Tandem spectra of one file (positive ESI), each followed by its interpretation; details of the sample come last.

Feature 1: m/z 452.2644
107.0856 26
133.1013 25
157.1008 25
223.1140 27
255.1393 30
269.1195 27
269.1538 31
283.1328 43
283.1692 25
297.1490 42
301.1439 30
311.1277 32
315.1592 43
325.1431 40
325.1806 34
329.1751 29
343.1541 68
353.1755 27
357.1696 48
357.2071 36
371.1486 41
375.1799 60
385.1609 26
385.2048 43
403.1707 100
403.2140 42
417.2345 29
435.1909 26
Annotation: Likely formula C24H34O7 ([M+NH4]+, ion C24H38NO7+). Some main peaks are unassigned, so the spectrum may be mixed. tR 576 s.

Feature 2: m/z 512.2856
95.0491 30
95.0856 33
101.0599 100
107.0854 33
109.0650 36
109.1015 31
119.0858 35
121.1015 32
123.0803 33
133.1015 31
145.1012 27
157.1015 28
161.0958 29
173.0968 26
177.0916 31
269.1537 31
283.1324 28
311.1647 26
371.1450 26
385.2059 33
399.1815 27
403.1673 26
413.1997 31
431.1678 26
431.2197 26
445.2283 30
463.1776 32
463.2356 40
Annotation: Ion formula probably C26H42NO9+. tR 589 s.
Annotated peaks: 95.0491: C6H7O+; 95.0856: C7H11+; 101.0599: C5H9O2+; 107.0854: C8H11+; 109.0650: C7H9O+; 109.1015: C8H13+; 119.0858: C9H11+; 121.1015: C9H13+; 123.0803: C8H11O+; 133.1015: C10H13+; 145.1012: C11H13+; 157.1015: C12H13+; 161.0958: C11H13O+; 173.0968: C12H13O+; 177.0916: C11H13O2+; 269.1537: C18H21O2+; 399.1815: C23H27O6+

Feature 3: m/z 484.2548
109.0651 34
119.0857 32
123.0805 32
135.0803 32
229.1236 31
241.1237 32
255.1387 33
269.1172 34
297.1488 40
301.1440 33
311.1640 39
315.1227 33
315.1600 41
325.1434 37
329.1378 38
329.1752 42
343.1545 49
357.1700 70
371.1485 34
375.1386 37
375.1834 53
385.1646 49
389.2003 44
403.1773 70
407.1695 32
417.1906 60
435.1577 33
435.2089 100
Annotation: Composition C24H38NO9+; not identified further. This ion alone may not settle the call. tR 563 s.

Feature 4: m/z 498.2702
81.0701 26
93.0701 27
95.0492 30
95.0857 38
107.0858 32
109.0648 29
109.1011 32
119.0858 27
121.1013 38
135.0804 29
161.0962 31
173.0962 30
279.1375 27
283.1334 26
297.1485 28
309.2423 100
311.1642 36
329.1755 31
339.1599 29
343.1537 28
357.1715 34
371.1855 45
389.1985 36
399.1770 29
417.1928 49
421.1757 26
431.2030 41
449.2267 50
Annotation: Ion formula probably C25H40NO9+. tR 588 s.
Annotated peaks: 81.0701: C6H9+; 93.0701: C7H9+; 95.0492: C6H7O+; 95.0857: C7H11+; 107.0858: C8H11+; 109.0648: C7H9O+; 109.1011: C8H13+; 119.0858: C9H11+; 121.1013: C9H13+; 135.0804: C9H11O+; 161.0962: C11H13O+; 173.0962: C12H13O+; 309.2423: C19H33O3+; 371.1855: C22H27O5+

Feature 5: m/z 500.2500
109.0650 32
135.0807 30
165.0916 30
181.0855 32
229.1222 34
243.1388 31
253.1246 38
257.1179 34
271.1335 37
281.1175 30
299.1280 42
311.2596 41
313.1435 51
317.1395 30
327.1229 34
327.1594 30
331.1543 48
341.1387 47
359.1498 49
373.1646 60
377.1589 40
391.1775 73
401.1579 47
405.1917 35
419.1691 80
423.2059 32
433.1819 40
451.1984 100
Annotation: Likely formula C24H34O10 ([M+NH4]+, ion C24H38NO10+). tR 559 s.

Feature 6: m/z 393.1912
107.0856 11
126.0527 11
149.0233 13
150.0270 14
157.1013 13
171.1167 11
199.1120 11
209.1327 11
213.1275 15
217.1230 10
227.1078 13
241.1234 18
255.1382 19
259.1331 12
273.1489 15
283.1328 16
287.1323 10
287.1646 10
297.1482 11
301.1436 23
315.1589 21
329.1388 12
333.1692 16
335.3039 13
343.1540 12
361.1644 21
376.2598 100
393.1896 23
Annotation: Composition C21H29O7+; not identified further. tR 561 s.
Annotated peaks: 107.0856: C8H11+; 149.0233: C8H5O3+; 157.1013: C12H13+; 171.1167: C13H15+; 199.1120: C14H15O+; 209.1327: C16H17+; 213.1275: C15H17O+; 217.1230: C14H17O2+; 227.1078: C15H15O2+; 241.1234: C16H17O2+; 255.1382: C17H19O2+; 259.1331: C16H19O3+; 273.1489: C17H21O3+; 283.1328: C18H19O3+; 287.1646: C18H23O3+; 297.1482: C19H21O3+; 301.1436: C18H21O4+; 315.1589: C19H23O4+; 329.1388: C19H21O5+; 333.1692: C19H25O5+; 343.1540: C20H23O5+; 361.1644: C20H25O6+; 393.1896: C21H29O7+ (precursor)

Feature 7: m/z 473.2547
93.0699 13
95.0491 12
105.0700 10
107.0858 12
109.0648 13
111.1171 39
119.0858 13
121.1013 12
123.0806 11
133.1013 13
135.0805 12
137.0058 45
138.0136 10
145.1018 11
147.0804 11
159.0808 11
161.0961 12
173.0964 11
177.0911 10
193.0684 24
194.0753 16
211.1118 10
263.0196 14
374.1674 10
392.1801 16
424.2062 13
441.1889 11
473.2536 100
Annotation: By mass alone: 145.1018 C11H13+, 135.0805 C9H11O+, 133.1013 C10H13+, 123.0806 C8H11O+, 121.1013 C9H13+, 119.0858 C9H11+, 111.1171 C8H15+, 109.0648 C7H9O+, 107.0858 C8H11+, 105.0700 C8H9+, 95.0491 C6H7O+, 93.0699 C7H9+. tR 583 s.

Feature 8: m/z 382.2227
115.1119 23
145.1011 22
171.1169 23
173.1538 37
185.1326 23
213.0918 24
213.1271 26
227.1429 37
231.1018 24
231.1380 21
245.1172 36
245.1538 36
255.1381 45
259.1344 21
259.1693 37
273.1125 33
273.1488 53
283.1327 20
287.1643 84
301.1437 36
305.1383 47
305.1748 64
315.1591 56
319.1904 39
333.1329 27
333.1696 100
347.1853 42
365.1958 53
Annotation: Ion formula probably C20H32NO6+. This ion alone may not settle the call. tR 575 s.
Annotated peaks: 115.1119: C7H15O+; 145.1011: C11H13+; 171.1169: C13H15+; 173.1538: C10H21O2+; 185.1326: C14H17+; 231.1380: C15H19O2+; 245.1538: C16H21O2+; 255.1381: C17H19O2+; 259.1693: C17H23O2+; 273.1488: C17H21O3+; 283.1327: C18H19O3+; 287.1643: C18H23O3+; 301.1437: C18H21O4+; 305.1383: C17H21O5+; 305.1748: C18H25O4+; 315.1591: C19H23O4+; 319.1904: C19H27O4+; 333.1696: C19H25O5+; 347.1853: C20H27O5+; 365.1958: C20H29O6+

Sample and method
Source given for the study: Ocean Environmental Samples
Instrument: Q Exactive
Method: Q Exactive
Dataset: 220420 EcoHABMBARI0421 EnvMetabOrbi
